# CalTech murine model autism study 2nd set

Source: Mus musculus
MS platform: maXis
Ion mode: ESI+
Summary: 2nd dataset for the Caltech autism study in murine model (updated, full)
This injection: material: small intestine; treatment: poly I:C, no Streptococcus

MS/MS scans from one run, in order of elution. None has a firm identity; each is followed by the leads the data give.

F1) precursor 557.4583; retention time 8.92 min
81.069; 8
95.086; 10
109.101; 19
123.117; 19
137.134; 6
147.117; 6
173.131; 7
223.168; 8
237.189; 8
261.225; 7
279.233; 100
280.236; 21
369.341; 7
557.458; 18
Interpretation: Tentative composition C36H61O4+. Another ion of the same compound would help confirm this. Estimated probability 0.61.

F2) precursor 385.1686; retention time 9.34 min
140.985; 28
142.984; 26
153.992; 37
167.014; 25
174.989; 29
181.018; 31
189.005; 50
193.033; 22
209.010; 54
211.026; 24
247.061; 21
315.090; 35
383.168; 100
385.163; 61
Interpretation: Unassigned.

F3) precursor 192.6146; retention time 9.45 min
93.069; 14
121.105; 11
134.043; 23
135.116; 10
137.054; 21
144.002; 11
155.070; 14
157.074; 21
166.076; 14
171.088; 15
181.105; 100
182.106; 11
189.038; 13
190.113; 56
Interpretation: No confident match or formula.

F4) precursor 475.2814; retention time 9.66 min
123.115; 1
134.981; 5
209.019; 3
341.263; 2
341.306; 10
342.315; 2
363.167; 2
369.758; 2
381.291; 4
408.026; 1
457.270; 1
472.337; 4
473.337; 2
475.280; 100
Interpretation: Precursor loses H2O to 457.270.

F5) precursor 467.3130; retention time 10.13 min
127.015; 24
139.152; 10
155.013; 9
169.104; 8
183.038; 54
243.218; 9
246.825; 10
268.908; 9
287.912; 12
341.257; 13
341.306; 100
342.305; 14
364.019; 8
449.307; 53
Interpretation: No confident match or formula.

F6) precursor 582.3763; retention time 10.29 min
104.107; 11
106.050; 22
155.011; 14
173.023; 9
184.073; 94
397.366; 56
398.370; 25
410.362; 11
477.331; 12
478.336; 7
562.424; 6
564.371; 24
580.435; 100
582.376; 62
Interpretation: Peaks explained: 410.362 C25H48NO3+, 184.073 C5H15NO4P+, 155.011 C3H8O5P+, 106.050 C3H8NO3+, 104.107 C5H14NO+. Ion formula C28H57NO9P+; adduct and structure open.

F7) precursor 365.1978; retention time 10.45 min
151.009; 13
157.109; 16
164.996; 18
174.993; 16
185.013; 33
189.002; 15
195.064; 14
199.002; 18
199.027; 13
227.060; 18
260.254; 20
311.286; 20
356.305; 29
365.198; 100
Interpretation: Small ions: 157.109 C6H13N4O+.

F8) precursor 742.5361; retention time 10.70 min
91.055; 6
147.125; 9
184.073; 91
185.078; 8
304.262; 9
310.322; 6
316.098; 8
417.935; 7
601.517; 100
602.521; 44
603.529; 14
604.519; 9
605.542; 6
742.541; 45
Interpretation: Fragment formulas: 601.517 C37H70NaO4+, 304.262 C18H35NNaO+. Tentative composition C39H78NNaO8P+. Likely class: Glycerophospholipids. Estimated probability 0.76.

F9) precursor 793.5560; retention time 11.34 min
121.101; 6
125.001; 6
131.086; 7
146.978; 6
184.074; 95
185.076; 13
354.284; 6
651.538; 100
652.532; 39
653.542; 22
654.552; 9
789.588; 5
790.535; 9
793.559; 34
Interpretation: Tentative composition C45H79NO8P+. What was isolated is the M+1 isotope of that ion.

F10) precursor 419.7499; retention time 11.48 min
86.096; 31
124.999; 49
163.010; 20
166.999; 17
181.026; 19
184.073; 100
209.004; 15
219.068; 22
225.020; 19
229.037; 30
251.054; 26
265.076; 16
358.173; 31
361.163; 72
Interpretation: Small ions: 86.096 C5H12N+.

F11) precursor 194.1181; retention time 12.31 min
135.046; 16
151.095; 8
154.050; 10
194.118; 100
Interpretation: Ion formula C11H16NO2+; adduct and structure open. A better scan would help confirm this.

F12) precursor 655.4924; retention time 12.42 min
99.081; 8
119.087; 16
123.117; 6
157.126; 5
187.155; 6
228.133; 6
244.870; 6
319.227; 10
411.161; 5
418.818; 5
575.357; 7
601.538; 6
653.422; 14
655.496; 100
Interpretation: Small ions: 123.117 C9H15+, 99.081 C6H11O+.

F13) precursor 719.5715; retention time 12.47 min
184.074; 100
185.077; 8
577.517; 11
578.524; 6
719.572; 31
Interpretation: C39H80N2O7P+; most likely C39H79N2O7P as [M+H]+. No structure assigned. Estimated probability 0.88.

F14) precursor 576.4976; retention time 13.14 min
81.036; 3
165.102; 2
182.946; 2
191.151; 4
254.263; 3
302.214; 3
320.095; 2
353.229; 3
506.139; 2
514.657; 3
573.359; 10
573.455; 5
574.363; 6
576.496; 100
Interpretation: Ion formula C34H67NNaO4+; adduct and structure open. Another ion of the same compound would help confirm this.

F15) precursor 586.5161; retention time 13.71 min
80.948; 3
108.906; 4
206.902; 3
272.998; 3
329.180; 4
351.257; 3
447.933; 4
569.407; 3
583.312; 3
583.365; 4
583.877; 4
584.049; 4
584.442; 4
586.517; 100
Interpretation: Tentative composition C36H69NNaO3+. Another ion of the same compound would help confirm this.

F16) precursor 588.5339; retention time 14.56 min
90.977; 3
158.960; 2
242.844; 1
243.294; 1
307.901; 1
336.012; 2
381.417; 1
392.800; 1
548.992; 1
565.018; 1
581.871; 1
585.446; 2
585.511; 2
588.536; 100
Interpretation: Ion formula C36H71NNaO3+; adduct and structure open. Another ion of the same compound would help confirm this.

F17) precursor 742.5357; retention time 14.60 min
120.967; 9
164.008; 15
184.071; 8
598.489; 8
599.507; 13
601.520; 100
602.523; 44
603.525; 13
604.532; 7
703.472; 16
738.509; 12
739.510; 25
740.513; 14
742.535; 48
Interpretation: Ion formula C41H77NO8P+; adduct and structure open. A better scan would help confirm this.

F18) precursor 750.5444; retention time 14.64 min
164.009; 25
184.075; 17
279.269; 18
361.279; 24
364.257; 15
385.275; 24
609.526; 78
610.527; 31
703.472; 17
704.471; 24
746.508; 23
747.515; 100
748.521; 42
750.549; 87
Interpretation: Precursor loses C2H8NO4P to 609.526.
